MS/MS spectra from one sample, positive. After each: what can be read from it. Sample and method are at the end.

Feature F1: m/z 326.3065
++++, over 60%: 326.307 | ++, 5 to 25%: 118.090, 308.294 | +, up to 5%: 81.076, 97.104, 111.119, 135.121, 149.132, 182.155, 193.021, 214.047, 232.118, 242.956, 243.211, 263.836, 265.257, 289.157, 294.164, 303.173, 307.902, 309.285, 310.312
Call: Ion formula C20H40NO2+; adduct and structure open. Retention 6.8 min.

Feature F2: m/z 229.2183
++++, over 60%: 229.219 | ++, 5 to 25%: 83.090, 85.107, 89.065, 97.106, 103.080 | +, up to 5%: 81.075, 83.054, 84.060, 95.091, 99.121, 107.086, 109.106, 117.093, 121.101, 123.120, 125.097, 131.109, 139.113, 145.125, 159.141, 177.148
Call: Ion formula C14H29O2+; adduct and structure open. A better scan would help confirm this. Retention 6.8 min.

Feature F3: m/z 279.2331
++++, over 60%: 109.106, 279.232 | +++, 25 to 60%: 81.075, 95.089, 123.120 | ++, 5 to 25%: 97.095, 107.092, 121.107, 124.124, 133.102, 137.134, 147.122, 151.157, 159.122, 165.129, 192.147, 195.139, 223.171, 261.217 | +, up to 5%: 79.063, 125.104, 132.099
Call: Ion formula C18H31O2+; adduct and structure open. Some main peaks are unassigned, so the spectrum may be mixed. Retention 6.8 min.

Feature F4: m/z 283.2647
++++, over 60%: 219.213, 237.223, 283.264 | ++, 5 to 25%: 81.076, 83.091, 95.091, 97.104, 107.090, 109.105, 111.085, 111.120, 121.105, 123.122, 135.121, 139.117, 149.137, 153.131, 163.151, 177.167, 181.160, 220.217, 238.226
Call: Best ion formula, uncertain: C18H35O2+. A better scan would help confirm this. Retention 6.9 min.

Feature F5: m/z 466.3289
++++, over 60%: 466.328 [C23H49NO6P+ (precursor)] | +++, 25 to 60%: 294.316 [C20H40N+] | ++, 5 to 25%: 198.052, 295.323, 312.337, 313.335, 448.358, 449.326, 463.271 | +, up to 5%: 90.982, 142.030, 155.000, 229.054, 231.140 [C15H19O2+], 253.085 [C9H18O6P+], 295.271, 392.266, 425.125, 432.441, 447.736, 449.670, 464.327
Call: A weak lead: LPE O-18:1, C23H48NO6P, [M+H]+. A better scan would help confirm this. Retention 6.9 min.

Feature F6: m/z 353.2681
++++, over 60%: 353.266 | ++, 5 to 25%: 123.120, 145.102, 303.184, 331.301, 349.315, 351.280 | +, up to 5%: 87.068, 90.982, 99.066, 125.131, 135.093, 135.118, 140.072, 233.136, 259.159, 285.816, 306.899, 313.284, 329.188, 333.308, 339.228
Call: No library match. No confident formula. Fragments with one fitting formula: 135.118 C10H15+, 99.066 C3H7N4+. Retention 6.9 min.

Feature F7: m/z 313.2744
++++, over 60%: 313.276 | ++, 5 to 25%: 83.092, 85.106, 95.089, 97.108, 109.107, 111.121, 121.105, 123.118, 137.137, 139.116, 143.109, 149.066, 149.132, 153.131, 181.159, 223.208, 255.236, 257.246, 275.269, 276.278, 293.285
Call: Ion formula C19H37O3+; adduct and structure open. A better scan would help confirm this. Retention 7.0 min.

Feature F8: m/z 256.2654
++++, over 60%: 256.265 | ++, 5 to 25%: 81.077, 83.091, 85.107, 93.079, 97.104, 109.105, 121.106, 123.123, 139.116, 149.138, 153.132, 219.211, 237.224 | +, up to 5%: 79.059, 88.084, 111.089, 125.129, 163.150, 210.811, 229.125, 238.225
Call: Ion formula C16H34NO+; adduct and structure open. A better scan would help confirm this. Retention 7.0 min.

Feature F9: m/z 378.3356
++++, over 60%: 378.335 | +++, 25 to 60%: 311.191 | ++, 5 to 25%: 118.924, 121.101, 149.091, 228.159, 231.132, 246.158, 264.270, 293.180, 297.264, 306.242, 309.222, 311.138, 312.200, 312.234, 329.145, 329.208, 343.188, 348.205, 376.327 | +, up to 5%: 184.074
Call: Ion formula C22H45NNaO2+; adduct and structure open. This ion alone may not settle the call. Retention 7.0 min.

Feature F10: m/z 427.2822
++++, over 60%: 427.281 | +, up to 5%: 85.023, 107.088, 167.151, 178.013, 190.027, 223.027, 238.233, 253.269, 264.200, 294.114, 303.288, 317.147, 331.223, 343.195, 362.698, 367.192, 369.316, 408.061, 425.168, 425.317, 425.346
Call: Best ion formula, uncertain: C25H40NaO4+. A better scan would help confirm this. Retention 7.0 min.

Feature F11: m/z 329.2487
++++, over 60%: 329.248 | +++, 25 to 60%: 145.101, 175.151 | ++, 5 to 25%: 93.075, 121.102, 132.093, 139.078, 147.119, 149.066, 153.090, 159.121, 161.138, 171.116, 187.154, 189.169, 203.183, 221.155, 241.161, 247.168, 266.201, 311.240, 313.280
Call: Ion formula C22H33O2+; adduct and structure open. Retention 7.0 min.

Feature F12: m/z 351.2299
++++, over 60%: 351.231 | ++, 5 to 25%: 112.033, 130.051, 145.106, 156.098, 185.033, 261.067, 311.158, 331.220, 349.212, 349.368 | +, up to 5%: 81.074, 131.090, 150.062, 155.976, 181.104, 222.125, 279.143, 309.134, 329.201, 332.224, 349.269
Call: Best ion formula, uncertain: C22H32NaO2+. This ion alone may not settle the call. Retention 7.0 min.

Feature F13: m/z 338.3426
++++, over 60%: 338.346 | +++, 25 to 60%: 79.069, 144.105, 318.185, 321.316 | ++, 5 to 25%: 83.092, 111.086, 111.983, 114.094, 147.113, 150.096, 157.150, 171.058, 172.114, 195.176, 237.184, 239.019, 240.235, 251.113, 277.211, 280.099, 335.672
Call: Best ion formula, uncertain: C22H44NO+. Retention 7.0 min.

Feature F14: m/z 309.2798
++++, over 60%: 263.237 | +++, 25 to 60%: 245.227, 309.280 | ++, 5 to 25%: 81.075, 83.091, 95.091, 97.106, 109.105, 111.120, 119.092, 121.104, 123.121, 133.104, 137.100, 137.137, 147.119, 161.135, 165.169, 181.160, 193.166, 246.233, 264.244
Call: Ion formula C20H37O2+; adduct and structure open. A better scan would help confirm this. Retention 7.1 min.

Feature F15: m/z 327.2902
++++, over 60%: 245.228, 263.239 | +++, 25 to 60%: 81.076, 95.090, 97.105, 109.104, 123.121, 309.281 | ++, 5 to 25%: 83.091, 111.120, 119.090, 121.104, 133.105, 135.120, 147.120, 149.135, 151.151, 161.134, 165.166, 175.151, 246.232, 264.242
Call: Ion formula C20H39O3+; adduct and structure open. This ion alone may not settle the call. Some main peaks are unassigned, so the spectrum may be mixed. Retention 7.1 min.

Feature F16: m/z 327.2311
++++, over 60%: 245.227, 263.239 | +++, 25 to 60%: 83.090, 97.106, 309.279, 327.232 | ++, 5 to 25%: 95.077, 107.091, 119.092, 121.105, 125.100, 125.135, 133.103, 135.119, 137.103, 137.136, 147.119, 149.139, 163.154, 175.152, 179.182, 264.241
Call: Best ion formula, uncertain: C20H32NaO2+. A better scan would help confirm this. Some main peaks are unassigned, so the spectrum may be mixed. Retention 7.1 min.

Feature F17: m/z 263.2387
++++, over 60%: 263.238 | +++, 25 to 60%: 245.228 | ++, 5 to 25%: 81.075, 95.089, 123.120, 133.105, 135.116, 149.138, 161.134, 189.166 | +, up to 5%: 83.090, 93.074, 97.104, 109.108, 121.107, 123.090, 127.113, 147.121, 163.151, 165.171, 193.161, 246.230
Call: Ion formula C18H31O+; adduct and structure open. Retention 7.1 min.

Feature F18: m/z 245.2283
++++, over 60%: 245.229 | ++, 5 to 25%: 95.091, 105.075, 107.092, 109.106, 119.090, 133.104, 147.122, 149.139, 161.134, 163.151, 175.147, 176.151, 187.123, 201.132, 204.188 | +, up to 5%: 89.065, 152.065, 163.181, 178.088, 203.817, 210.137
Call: Best ion formula, uncertain: C18H29+. A better scan would help confirm this. Retention 7.1 min.

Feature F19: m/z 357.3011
++++, over 60%: 265.254 [C18H33O+] | +++, 25 to 60%: 247.245 [C18H31+], 339.291 [C21H39O3+] | ++, 5 to 25%: 81.076, 83.090, 95.092, 97.107, 109.106, 111.083, 121.105, 123.123, 135.120, 149.132 [C11H17+], 151.151, 163.152, 266.256, 283.265 [C18H35O2+], 340.296, 357.301 [C21H41O4+ (precursor)] | +, up to 5%: 79.059, 125.136, 137.141
Call: A weak lead: MG 18:1, C21H40O4, [M+H]+. A better scan would help confirm this. Retention 7.2 min.

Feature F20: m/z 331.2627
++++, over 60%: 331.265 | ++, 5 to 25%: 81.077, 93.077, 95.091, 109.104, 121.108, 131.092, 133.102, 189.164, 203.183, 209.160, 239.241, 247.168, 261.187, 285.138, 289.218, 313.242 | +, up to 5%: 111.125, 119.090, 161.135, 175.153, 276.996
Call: Ion formula C22H35O2+; adduct and structure open. A better scan would help confirm this. Retention 7.2 min.

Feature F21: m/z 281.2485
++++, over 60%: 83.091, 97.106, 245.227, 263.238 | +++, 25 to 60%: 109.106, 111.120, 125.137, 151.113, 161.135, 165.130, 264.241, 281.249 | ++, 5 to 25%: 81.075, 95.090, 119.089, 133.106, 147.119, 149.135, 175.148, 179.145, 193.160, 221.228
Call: Ion formula C18H33O2+; adduct and structure open. A better scan would help confirm this. Some main peaks are unassigned, so the spectrum may be mixed. Retention 7.2 min.

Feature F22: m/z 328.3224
++++, over 60%: 328.322 [C20H42NO2+ (precursor)] | ++, 5 to 25%: 310.309, 311.296 [C20H39O2+] | +, up to 5%: 81.076, 83.092, 86.113, 95.090, 109.101 [C8H13+], 123.121, 169.135, 214.877, 267.269 [C18H35O+], 273.261, 309.131, 312.302, 326.216
Call: Ion formula C20H42NO2+; adduct and structure open. A better scan would help confirm this. Retention 7.3 min.

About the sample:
Organism or sample type: Homo sapiens
Instrument: impact
Method: C18 reverse phase, ESI positive, Maxis Impact HD
Clinical group: healthy
Time: day 2
Extract: ethanol-water (9:1)
Material: feces
Dataset: Malawi Legume Study
Accession: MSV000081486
